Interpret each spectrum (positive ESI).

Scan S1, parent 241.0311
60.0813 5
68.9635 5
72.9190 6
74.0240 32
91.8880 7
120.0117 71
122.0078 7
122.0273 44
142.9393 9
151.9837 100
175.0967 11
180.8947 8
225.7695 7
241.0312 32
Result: [M+H]+ of C6H12N2O4S2, probably Cystine, NC(CSSCC(N)C(=O)O)C(=O)O. Estimated probability 0.88. RT = 39 s.
Ranked candidates for C6H12N2O4S2 [M+H]+: Cystine, NC(CSSCC(N)C(=O)O)C(=O)O: 88%; not listed: 12%
Peaks: m/z 241.0312 precursor; m/z 151.9837 C3H6NO2S2+ loss of C3H7NO2; m/z 122.0273 C3H8NO2S+; m/z 120.0117 C3H6NO2S+; m/z 74.0240 C2H4NO2+; m/z 60.0813 C3H10N+

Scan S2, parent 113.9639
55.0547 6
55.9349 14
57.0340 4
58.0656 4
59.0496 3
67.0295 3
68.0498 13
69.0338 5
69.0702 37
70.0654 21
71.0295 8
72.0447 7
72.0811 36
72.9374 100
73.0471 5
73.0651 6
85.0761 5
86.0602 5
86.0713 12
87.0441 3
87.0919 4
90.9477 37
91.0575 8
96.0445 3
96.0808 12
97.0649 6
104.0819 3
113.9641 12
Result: Likely iron adduct ion: FeC2H4NO+. Estimated probability 0.97. RT = 48 s

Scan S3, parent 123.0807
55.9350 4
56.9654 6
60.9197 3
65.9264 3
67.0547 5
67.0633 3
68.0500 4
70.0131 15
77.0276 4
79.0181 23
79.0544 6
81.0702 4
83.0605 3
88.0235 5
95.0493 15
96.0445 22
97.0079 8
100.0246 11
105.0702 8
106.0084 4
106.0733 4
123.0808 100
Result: C8H11O+; most likely C8H10O as [M+H]+. No structure assigned. RT = 45 s

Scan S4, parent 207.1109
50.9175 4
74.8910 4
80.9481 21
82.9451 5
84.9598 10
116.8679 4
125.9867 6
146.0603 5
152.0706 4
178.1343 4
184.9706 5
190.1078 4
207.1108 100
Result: Ion formula C9H16N2NaO2+; adduct and structure open. This ion alone may not settle the call. RT = 41 s

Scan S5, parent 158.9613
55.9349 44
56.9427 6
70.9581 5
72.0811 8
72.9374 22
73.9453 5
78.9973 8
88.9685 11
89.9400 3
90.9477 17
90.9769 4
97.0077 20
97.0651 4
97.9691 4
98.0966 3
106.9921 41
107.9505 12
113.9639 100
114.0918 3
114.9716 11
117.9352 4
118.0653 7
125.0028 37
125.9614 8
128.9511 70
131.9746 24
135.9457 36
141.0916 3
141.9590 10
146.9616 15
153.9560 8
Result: Likely inorganic or metal-containing ion. Estimated probability 0.80. RT = 44 s

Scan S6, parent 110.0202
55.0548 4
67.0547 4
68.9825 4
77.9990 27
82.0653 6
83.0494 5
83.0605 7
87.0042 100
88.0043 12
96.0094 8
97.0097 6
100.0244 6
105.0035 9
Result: Likely magnesium adduct ion: MgC2H4N3O+. Estimated probability 0.91. RT = 43 s

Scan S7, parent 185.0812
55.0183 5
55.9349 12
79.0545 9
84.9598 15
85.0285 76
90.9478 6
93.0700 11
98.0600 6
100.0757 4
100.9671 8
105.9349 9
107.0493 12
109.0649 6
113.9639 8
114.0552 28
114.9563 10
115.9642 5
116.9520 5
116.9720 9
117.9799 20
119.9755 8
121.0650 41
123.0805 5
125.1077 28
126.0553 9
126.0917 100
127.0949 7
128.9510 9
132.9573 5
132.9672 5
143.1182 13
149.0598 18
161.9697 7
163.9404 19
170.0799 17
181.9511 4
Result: Ion formula C9H13O4+; adduct and structure open. A better scan would help confirm this. Much of the strong signal is not assigned to this ion. RT = 38 s

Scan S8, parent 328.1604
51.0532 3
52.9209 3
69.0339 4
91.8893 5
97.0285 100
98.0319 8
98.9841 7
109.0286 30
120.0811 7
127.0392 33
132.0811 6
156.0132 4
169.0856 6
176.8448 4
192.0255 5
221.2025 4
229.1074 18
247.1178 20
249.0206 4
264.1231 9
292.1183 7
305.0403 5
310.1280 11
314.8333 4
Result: Ion formula probably C12H26NO9+. Estimated probability 0.55. RT = 39 s.
Ranked candidates for C12H22O9 [M+NH4]+: COC1OC(CO)C(O)C1OC1OC(C)C(O)C(O)C1O: 7%; COC1OC(COC2OC(C)C(O)C(O)C2O)C(O)C1O: 5%; OCC1CCC(O)C(OC2C(CO)OC(O)C(O)C2O)O1: 4%; not listed: 84%
Peaks: m/z 247.1178 C11H19O6+ loss of CH7NO3; m/z 229.1074 C11H17O5+ loss of CH9NO4; m/z 169.0856 C9H13O3+; m/z 156.0132 C2H6NO7+; m/z 127.0392 C6H7O3+; m/z 109.0286 C6H5O2+; m/z 97.0285 C5H5O2+; m/z 69.0339 C4H5O+

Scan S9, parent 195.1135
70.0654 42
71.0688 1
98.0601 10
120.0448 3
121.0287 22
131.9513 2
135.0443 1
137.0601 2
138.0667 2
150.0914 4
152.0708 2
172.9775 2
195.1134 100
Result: Tentatively O=C1C2CCCN2C(=O)C2CCCN12 or a related isomer (C10H14N2O2, [M+H]+). Estimated probability 0.54. RT = 47 s.
Ranked candidates for C10H14N2O2 [M+H]+: O=C1C2CCCN2C(=O)C2CCCN12: 54%; C=CCC1NC(=O)C2CCCN2C1=O: 4%; not listed: 42%
Peaks: m/z 195.1134 precursor; m/z 152.0708 C8H10NO2+ loss of C2H5N; m/z 150.0914 C9H12NO+ loss of CH3NO; m/z 137.0601 C8H9O2+ loss of C2H6N2; m/z 121.0287 C7H5O2+ loss of C3H10N2; m/z 120.0448 C7H6NO+ loss of C3H9NO; m/z 98.0601 C5H8NO+ loss of C5H7NO; m/z 70.0654 C4H8N+

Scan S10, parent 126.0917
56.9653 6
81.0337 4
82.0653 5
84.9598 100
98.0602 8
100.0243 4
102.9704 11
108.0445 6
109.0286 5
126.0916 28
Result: Ion formula C7H12NO+; adduct and structure open. May be an in-source fragment. Much of the strong signal is not assigned to this ion. RT = 41 s

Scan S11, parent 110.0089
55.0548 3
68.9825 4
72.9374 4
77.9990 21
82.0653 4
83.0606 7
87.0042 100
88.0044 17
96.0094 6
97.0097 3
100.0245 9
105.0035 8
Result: Likely magnesium adduct ion: MgC3H4NO2+. Estimated probability 0.94. RT = 40 s

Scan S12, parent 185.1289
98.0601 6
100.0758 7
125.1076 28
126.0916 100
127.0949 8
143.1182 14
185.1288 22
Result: C9H17N2O2+; most likely C9H16N2O2 as [M+H]+. No structure assigned. Estimated probability 0.87. RT = 41 s.
Ranked candidates for C9H16N2O2 [M+H]+: N-[3-(2-oxopyrrolidin-1-yl)propyl]acetamide, CC(=O)NCCCN1CCCC1=O: 44%; not listed: 56%
Peaks: m/z 185.1288 precursor; m/z 143.1182 C7H15N2O+ loss of C2H2O; m/z 126.0916 C7H12NO+ loss of C2H5NO; m/z 125.1076 C7H13N2+ loss of C2H4O2; m/z 100.0758 C5H10NO+ loss of C4H7NO; m/z 98.0601 C5H8NO+ loss of C4H9NO

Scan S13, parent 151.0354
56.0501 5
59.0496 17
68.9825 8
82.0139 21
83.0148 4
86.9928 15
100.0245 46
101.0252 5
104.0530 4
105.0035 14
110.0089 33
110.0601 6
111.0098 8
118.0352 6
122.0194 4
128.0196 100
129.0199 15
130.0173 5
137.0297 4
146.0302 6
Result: Likely magnesium adduct ion: MgC5H7N2O2+. Estimated probability 0.79. RT = 40 s

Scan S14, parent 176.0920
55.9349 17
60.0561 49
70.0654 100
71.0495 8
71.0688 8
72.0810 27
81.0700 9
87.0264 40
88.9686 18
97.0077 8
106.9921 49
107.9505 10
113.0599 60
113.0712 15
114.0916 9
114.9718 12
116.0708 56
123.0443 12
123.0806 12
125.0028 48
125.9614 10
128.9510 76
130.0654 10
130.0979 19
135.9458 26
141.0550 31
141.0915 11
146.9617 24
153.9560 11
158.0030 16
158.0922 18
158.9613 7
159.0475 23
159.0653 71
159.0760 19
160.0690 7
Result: Ion formula C7H14NO4+; adduct and structure open. RT = 38 s

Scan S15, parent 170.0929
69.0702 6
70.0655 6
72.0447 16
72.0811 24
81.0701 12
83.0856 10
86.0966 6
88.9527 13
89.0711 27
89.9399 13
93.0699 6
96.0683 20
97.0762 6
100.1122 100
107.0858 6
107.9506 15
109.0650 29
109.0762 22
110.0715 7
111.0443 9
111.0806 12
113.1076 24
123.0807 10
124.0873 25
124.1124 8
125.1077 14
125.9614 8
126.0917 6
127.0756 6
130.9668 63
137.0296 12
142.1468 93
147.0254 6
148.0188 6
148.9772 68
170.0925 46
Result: C7H12N3O2+; most likely C7H11N3O2 as [M+H]+. No structure assigned. Much of the strong signal is not assigned to this ion. RT = 40 s

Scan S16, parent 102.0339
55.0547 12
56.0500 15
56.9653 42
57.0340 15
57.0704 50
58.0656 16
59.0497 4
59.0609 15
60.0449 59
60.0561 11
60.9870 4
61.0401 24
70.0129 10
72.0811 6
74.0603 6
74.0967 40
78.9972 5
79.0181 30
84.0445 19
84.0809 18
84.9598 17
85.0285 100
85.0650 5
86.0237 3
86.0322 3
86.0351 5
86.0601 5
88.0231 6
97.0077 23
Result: Formula: undetermined. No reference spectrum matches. RT = 42 s

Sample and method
Organism or sample type: Homo sapiens
MS platform: Q Exactive
Study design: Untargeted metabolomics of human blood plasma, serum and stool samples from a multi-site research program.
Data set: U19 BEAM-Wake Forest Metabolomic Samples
